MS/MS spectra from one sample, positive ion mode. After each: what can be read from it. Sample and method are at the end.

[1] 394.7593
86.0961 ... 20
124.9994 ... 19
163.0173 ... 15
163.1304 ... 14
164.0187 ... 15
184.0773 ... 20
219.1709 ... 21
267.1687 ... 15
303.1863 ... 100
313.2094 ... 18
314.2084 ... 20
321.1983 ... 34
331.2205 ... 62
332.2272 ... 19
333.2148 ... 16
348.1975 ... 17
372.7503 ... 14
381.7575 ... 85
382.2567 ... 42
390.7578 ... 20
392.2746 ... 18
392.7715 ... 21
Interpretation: Low-mass fragments fit 86.0961 C5H12N+. Commonly read as 86.0961 (leucine or isoleucine immonium), though other structures fit. Observed at 424 s.

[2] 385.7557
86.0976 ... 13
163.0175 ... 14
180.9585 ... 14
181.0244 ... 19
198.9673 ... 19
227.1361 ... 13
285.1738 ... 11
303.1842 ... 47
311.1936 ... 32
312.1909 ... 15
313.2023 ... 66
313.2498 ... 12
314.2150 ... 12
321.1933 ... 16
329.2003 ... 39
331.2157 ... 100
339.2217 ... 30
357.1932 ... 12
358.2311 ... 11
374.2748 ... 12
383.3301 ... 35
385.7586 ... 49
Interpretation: Low-mass fragments fit 86.0976 C5H12N+. Observed at 428 s.

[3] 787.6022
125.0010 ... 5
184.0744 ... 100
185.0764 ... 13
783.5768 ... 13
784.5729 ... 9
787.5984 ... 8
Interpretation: Best ion formula, uncertain: C44H85NO8P+. What was isolated is the M+1 isotope of that ion. Observed at 432 s.

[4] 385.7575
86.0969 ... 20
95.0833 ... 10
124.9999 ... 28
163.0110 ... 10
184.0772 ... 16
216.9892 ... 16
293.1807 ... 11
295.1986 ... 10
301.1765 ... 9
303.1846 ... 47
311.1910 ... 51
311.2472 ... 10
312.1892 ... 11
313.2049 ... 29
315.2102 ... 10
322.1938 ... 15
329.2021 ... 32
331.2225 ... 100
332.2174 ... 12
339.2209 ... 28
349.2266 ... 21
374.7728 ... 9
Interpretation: Low-mass fragments fit 86.0969 C5H12N+. Commonly read as 86.0969 (leucine or isoleucine immonium), though other structures fit. Observed at 434 s.

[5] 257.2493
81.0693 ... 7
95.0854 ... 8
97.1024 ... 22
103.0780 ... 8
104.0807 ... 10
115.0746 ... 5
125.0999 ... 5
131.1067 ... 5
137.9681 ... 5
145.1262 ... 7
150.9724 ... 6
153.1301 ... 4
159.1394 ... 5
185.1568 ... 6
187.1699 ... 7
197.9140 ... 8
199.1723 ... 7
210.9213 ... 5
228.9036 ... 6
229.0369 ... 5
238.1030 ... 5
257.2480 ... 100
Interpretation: Best ion formula, uncertain: C16H33O2+. Observed at 436 s.

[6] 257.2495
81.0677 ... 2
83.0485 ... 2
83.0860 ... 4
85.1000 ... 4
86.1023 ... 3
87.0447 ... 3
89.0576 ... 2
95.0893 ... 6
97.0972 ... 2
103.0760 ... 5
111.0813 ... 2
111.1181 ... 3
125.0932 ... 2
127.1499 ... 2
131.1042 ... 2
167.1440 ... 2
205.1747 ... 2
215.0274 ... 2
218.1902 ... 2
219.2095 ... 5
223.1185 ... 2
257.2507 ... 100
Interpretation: Best ion formula, uncertain: C16H33O2+. Observed at 437 s.

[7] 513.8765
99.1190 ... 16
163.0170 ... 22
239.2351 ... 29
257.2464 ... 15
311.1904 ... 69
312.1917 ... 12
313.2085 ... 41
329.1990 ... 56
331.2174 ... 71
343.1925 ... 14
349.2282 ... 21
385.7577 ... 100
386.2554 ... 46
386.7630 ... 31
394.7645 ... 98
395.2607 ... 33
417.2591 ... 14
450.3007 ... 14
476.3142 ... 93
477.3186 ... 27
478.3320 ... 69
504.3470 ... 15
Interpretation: Low-mass fragments fit 99.1190 C7H15+. Observed at 440 s.

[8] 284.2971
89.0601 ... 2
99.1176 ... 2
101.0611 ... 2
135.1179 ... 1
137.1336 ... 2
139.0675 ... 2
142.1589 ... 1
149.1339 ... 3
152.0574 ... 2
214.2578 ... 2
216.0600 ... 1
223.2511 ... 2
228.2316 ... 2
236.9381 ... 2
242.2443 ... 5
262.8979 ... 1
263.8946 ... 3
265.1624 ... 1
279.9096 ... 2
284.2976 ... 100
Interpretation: Best ion formula, uncertain: C18H38NO+. A better scan would help confirm this. Observed at 448 s.

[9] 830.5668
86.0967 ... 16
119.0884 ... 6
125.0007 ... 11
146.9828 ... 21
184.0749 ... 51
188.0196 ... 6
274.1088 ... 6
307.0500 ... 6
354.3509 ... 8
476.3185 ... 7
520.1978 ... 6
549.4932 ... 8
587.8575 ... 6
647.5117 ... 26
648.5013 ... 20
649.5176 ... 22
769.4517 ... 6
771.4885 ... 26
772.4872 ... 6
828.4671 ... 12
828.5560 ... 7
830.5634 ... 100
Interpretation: Low-mass fragments fit 86.0967 C5H12N+. Observed at 452 s.

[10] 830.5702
124.9998 ... 10
129.1047 ... 8
146.9827 ... 22 (C2H5NaO4P+)
182.9180 ... 9
184.0758 ... 42
185.0637 ... 8
212.0513 ... 8
305.9852 ... 8
346.7639 ... 6
476.3109 ... 13
484.2212 ... 6
506.3705 ... 9
523.4653 ... 7
549.5118 ... 6
641.2866 ... 6
647.5048 ... 47
648.5035 ... 16
771.4983 ... 45 (C43H73NaO8P+)
772.4976 ... 8 (C42H72NNaO8P+)
822.5696 ... 7
826.9778 ... 8
830.5706 ... 100 (precursor)
Interpretation: Ion C46H82NNaO8P+, likely [M+Na]+ of C46H82NO8P; structure open. Observed at 456 s.

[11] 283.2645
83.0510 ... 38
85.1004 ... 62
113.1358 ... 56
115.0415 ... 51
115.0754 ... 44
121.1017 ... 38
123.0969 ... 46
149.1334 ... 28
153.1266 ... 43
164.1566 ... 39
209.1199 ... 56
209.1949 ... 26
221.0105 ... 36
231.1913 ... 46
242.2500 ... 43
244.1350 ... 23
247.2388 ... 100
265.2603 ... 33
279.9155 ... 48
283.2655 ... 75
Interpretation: Best ion formula, uncertain: C18H35O2+. Much of the strong signal is not assigned to this ion. Observed at 457 s.

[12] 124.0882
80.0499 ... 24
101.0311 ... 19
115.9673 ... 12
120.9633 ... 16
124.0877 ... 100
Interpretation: Ion formula C6H10N3+; adduct and structure open. A better scan would help confirm this. Observed at 459 s.

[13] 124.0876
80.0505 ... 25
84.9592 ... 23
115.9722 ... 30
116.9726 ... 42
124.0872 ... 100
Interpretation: Best ion formula, uncertain: C6H10N3+. A better scan would help confirm this. Observed at 461 s.

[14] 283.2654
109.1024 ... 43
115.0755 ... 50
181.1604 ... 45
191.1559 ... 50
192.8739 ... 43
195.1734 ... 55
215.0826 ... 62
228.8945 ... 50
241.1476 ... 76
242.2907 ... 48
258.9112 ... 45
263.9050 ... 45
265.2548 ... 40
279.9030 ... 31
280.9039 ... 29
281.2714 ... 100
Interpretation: Ion formula C18H35O2+; adduct and structure open. A better scan would help confirm this. Much of the strong signal is not assigned to this ion. Observed at 461 s.

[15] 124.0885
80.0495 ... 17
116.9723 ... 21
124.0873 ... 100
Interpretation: Best ion formula, uncertain: C6H10N3+. A better scan would help confirm this. Observed at 462 s.

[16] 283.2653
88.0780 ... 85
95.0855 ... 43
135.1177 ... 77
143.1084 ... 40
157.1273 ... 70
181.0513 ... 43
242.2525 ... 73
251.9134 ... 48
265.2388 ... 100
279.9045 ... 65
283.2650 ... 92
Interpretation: Best ion formula, uncertain: C18H35O2+. A better scan would help confirm this. Observed at 462 s.

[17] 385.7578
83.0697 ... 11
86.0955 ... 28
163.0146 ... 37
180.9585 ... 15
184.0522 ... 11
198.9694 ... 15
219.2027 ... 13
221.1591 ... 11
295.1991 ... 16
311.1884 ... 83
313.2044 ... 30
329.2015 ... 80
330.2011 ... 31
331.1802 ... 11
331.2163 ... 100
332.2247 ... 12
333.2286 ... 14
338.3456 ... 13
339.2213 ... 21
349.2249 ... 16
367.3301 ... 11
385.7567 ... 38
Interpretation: Low-mass fragments fit 86.0955 C5H12N+. Commonly read as 86.0955 (leucine or isoleucine immonium), though other structures fit. Observed at 464 s.

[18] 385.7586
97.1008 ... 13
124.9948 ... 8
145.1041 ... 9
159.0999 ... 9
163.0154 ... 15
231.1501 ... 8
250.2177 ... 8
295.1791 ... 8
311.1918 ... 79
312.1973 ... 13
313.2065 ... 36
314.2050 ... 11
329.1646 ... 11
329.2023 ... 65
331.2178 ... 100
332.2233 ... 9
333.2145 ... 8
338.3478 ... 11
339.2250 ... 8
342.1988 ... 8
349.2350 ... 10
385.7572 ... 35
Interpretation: Low-mass fragments fit 97.1008 C7H13+. Observed at 466 s.

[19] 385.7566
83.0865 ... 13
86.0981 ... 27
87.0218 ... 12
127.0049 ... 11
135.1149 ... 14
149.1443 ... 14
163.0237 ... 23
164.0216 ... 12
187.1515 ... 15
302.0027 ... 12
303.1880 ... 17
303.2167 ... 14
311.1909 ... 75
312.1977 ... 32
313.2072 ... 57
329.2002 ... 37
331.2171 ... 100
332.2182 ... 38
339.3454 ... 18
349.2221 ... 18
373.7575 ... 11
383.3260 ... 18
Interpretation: Low-mass fragments fit 86.0981 C5H12N+, 83.0865 C6H11+. Commonly read as 86.0981 (leucine or isoleucine immonium), though other structures fit. Observed at 467 s.

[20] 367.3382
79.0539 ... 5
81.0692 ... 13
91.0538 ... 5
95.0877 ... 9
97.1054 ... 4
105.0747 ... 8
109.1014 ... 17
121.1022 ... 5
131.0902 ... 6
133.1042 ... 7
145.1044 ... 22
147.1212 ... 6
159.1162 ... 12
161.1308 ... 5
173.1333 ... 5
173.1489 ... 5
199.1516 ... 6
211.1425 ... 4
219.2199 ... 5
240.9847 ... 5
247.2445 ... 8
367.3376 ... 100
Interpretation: Best ion formula, uncertain: C27H43+. Observed at 471 s.

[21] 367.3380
81.0734 ... 6
93.0656 ... 4
95.0849 ... 6 (C7H11+)
109.1010 ... 4 (C8H13+)
111.1160 ... 7 (C8H15+)
133.1021 ... 9 (C10H13+)
145.1035 ... 25 (C11H13+)
147.1189 ... 13 (C11H15+)
159.0670 ... 5
159.1179 ... 21 (C12H15+)
173.1324 ... 5 (C13H17+)
187.1504 ... 7 (C14H19+)
199.1503 ... 8 (C15H19+)
205.1972 ... 9 (C15H25+)
213.1777 ... 4
215.1846 ... 3
221.2302 ... 4 (C16H29+)
273.2644 ... 4
326.2638 ... 3
339.0155 ... 4
365.1368 ... 8
367.3381 ... 100 (precursor)
Interpretation: Best ion formula, uncertain: C27H43+. Observed at 472 s.
Structure candidates, most likely first: 20S-Hydroxycholesterol, CC(C)CCCC(C)(O)C1CCC2C3CC=C4CC(O)CCC4(C)C3CCC21C as [M+H-2H2O]+, p=6% | CC(C)CCCC(C)C1CCC2C3C=CC4=CC=CCC4(C)C3CCC12C as [M+H]+, p=4% | other, p=90%

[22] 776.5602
81.0708 ... 9 (C6H9+)
121.1013 ... 9 (C9H13+)
146.9809 ... 14
183.8237 ... 6
184.0744 ... 100 (C5H15NO4P+)
197.1374 ... 6
294.3209 ... 10
385.2793 ... 46
386.2832 ... 14
392.2929 ... 14
478.3234 ... 7
508.2820 ... 8 (C27H43NO6P+)
577.5211 ... 6
597.4937 ... 8
635.5393 ... 26
636.5350 ... 6
694.0073 ... 6
721.4551 ... 6
722.4879 ... 6
723.5205 ... 6 (C45H72O5P+)
754.5449 ... 7
776.5547 ... 45 (precursor)
Interpretation: Best ion formula, uncertain: C45H79NO7P+. Observed at 478 s.

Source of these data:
Organism or sample type: Mus musculus
MS platform: Bruker impact HD (Q-TOF)
Preparation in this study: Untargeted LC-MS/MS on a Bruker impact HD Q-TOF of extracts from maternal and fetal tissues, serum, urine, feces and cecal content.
Sample metadata: material: fetal brain; time: embryonic day 17.5
Project: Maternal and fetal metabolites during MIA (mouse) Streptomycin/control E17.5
